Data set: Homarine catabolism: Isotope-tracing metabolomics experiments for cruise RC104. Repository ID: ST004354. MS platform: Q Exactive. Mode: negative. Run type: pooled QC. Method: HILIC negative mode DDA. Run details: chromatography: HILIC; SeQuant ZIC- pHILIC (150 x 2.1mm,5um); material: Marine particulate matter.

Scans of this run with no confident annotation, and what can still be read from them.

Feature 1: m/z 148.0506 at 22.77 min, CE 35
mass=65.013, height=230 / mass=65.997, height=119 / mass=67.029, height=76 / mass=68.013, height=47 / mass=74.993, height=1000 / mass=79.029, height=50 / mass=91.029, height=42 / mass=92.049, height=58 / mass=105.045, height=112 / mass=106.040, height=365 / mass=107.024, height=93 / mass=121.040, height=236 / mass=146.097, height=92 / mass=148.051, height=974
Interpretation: Precursor loses HCN to 121.040, C2H2O to 106.040, HNCO to 105.045.

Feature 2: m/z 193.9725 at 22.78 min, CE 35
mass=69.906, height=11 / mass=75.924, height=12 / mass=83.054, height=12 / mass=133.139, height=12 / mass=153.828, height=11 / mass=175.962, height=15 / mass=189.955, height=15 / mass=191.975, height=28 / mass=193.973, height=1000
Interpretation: Likely inorganic or metal-containing ion. Estimated probability 0.65.

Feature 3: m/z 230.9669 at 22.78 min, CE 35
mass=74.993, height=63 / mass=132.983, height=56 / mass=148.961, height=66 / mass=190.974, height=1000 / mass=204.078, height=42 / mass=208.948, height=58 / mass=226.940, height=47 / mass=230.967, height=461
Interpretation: Likely inorganic or metal-containing ion. Estimated probability 0.80.

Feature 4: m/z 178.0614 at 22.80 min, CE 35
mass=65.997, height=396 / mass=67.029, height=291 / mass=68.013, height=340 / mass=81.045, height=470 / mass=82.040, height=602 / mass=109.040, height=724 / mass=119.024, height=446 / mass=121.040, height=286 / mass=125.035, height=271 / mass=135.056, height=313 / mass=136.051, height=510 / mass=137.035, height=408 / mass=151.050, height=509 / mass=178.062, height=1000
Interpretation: Ion formula probably C8H8N3O2-. A better scan would help confirm this.

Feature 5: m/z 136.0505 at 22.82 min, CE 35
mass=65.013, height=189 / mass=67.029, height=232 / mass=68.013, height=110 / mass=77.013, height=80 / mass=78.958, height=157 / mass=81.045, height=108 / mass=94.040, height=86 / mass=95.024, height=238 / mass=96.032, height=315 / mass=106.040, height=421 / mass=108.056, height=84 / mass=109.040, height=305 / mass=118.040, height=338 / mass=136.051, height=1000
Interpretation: Precursor loses H2O to 118.040, HCN to 109.040, CH2O to 106.040, C2H2O to 94.040.

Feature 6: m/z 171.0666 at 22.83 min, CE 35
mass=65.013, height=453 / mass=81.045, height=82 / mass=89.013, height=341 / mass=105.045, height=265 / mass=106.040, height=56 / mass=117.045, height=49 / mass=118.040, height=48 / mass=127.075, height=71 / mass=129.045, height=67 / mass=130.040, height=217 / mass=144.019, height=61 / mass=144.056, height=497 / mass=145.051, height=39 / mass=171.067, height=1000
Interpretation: Precursor loses HCN to 144.056. Small ions: 145.051 C6H9O4-.

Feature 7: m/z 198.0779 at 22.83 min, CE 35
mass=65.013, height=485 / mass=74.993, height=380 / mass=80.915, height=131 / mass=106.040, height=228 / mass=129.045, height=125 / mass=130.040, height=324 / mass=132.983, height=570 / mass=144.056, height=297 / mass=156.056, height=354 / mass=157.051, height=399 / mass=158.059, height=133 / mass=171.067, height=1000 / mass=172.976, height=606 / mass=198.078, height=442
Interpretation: Precursor loses HCN to 171.067. Small ions: 171.067 C8H11O4-, 157.051 C7H9O4-.

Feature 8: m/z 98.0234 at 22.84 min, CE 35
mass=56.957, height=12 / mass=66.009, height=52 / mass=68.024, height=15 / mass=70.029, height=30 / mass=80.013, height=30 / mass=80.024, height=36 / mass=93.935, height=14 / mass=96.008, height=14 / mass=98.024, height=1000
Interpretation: Precursor loses H2O to 80.013, CO to 70.029.
